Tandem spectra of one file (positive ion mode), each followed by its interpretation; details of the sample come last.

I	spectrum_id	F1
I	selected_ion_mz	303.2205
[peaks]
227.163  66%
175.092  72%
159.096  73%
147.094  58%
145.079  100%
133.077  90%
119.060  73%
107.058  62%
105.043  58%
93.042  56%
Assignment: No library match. No confident formula. Retention 0.0 min.

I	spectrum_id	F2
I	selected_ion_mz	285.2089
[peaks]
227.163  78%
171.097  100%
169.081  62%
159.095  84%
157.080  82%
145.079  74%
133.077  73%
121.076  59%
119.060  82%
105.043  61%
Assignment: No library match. No confident formula. By mass alone: 119.060 C7H7N2+. Retention 0.0 min.

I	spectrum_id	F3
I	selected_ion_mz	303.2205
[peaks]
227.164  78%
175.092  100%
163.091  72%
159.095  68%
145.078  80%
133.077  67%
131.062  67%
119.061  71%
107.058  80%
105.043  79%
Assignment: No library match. No confident formula. Retention 0.1 min.

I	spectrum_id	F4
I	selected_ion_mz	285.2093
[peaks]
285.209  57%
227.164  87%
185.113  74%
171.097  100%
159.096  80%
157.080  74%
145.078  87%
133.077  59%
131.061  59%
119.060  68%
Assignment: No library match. No confident formula. Retention 0.1 min.

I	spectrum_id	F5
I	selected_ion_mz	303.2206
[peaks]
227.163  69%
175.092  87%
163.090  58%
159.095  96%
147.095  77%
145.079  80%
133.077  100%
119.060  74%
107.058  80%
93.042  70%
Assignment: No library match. No confident formula. Retention 0.1 min.

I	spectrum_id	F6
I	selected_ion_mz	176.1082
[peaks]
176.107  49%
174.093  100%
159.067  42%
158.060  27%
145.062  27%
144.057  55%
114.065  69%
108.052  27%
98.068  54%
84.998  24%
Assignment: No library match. No confident formula. Retention 0.3 min.

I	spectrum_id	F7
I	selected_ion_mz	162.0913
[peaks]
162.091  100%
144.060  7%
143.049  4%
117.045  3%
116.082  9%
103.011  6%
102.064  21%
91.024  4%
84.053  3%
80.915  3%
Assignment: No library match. No confident formula. By mass alone: 117.045 C7H5N2+. Retention 0.3 min.

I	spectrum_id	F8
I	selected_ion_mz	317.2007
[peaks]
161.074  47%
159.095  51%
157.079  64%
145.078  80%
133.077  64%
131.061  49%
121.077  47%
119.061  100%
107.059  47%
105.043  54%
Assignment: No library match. No confident formula. By mass alone: 119.061 C7H7N2+. Retention 0.4 min.

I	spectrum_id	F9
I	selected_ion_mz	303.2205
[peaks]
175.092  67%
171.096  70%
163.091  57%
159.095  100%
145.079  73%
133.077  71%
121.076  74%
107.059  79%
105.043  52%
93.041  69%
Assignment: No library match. No confident formula. Retention 0.4 min.

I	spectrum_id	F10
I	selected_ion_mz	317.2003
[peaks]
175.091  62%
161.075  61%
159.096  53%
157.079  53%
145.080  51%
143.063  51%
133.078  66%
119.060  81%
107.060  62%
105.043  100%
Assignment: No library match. No confident formula. By mass alone: 119.060 C7H7N2+, 107.060 C6H7N2+. Retention 0.5 min.

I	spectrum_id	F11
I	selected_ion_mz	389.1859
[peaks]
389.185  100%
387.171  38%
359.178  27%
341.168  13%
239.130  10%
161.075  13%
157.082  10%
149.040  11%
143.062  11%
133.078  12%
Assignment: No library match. No confident formula. Retention 0.5 min.

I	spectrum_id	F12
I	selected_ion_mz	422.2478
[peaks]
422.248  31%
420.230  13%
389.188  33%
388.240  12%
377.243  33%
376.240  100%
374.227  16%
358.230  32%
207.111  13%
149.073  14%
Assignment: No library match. No confident formula. Mass differences fit CH2O2 to 376.240, CH2O2 + H2O to 358.230. Retention 0.6 min.

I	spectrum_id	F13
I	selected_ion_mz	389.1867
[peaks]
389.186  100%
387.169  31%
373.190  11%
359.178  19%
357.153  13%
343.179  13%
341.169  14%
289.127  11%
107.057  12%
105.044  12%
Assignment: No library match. No confident formula. Mass differences fit CH2O2 to 343.179. By mass alone: 105.044 C6H5N2+. Retention 0.6 min.

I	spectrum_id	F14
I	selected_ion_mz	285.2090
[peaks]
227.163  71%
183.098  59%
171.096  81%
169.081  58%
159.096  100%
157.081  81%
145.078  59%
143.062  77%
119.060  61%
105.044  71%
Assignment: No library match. No confident formula. By mass alone: 119.060 C7H7N2+. Retention 0.7 min.

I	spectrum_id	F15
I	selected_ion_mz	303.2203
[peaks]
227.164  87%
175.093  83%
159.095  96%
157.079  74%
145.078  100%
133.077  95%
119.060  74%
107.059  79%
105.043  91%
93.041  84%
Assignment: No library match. No confident formula. Retention 0.7 min.

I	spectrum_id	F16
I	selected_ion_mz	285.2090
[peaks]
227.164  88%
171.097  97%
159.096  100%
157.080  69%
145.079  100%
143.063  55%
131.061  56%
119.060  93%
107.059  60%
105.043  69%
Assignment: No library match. No confident formula. By mass alone: 119.060 C7H7N2+. Retention 0.7 min.

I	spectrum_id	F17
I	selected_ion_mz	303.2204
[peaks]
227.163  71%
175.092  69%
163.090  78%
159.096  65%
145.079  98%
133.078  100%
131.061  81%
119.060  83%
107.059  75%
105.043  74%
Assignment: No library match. No confident formula. Retention 0.7 min.

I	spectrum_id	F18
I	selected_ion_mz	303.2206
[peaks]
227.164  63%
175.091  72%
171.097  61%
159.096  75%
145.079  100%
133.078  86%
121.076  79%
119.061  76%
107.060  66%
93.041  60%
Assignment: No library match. No confident formula. Retention 0.7 min.

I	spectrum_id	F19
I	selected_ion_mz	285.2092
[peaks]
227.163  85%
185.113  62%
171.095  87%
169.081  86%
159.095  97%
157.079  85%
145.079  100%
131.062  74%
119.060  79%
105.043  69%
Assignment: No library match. No confident formula. Retention 0.7 min.

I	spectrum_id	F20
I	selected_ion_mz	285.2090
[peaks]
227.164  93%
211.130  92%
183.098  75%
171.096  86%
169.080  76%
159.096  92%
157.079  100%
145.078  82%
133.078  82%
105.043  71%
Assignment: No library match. No confident formula. Retention 0.7 min.

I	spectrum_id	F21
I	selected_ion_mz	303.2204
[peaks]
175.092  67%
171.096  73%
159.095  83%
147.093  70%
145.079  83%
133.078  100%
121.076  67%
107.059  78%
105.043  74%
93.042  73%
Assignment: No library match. No confident formula. Retention 0.8 min.

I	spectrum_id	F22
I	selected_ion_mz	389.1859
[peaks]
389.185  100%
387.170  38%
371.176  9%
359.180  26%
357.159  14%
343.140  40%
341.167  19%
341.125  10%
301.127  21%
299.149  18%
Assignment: Tentative composition C24H25N2O3+. This scan alone may not settle the call. Retention 0.8 min.

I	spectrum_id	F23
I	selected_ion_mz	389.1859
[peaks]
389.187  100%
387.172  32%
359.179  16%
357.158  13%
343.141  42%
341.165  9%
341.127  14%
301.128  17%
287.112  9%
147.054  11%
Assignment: Tentative composition C24H25N2O3+. This scan alone may not settle the call. Retention 0.8 min.

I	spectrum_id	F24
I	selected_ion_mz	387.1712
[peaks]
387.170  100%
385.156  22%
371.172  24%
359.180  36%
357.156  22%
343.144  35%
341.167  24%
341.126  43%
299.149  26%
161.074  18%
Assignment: Tentative composition C24H23N2O3+. This scan alone may not settle the call. Retention 0.9 min.

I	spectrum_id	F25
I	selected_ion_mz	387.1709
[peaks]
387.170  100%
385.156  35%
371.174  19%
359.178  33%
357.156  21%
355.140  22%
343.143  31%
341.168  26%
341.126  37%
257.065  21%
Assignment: Tentative composition C24H23N2O3+. This scan alone may not settle the call. Retention 0.9 min.

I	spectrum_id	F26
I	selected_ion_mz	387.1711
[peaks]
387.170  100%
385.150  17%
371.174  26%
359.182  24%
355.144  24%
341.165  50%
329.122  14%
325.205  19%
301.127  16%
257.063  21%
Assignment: C24H23N2O3+; most likely C24H22N2O3 as [M+H]+. No structure assigned. Retention 0.9 min.

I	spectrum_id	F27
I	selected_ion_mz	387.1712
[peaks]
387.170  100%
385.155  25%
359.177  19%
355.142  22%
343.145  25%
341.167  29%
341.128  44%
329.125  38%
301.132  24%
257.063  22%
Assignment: Tentative composition C24H23N2O3+. This scan alone may not settle the call. Retention 0.9 min.

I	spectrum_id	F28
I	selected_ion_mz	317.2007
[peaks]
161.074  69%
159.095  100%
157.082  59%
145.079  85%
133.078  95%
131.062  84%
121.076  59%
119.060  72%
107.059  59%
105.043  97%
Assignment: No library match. No confident formula. By mass alone: 119.060 C7H7N2+. Retention 1.0 min.

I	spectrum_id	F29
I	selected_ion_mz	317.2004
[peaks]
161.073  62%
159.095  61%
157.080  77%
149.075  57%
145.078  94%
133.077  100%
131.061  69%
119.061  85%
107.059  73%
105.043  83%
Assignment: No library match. No confident formula. By mass alone: 119.061 C7H7N2+. Retention 1.0 min.

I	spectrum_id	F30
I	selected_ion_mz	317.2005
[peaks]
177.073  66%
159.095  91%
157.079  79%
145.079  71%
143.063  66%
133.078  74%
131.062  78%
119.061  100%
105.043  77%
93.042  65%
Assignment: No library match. Ranked ion formulas (unconfirmed): C14H29N4O2S+ (36% of fragment height). By mass alone: 119.061 C7H7N2+. Retention 1.0 min.

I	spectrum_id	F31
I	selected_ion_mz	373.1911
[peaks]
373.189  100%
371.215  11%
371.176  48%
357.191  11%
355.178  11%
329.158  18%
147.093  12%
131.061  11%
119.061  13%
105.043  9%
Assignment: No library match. No confident formula. By mass alone: 119.061 C7H7N2+. Retention 1.1 min.

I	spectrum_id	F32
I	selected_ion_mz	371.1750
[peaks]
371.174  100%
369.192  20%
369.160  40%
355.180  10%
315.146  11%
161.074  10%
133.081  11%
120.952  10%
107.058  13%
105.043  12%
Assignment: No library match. No confident formula. Retention 1.1 min.

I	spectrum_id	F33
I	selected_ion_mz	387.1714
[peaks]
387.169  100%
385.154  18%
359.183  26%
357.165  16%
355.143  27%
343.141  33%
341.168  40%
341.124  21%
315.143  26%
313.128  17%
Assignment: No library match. No confident formula. Mass differences fit CH4O to 355.143. Retention 1.2 min.

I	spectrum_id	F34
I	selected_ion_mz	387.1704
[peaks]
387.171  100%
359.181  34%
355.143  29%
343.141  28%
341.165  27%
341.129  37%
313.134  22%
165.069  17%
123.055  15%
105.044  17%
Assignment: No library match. No confident formula. Mass differences fit CH4O to 355.143, CH2O2 to 341.165. By mass alone: 123.055 C6H7N2O+, 105.044 C6H5N2+. Retention 1.2 min.

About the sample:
Source: Sarcophyton glaucum
MS platform: maXis
Preparation in this study: Dried coral extracted with dichloromethane-methanol (1:1); reverse-phase C18 LC, ESI positive mode on a Bruker maXis QTOF.
Sample metadata: setting: marine, 5-30 m depth; method: C18 reverse phase, ESI positive, maXis; extract: dichloromethane-methanol (1:1); material: soft coral, dried
Study: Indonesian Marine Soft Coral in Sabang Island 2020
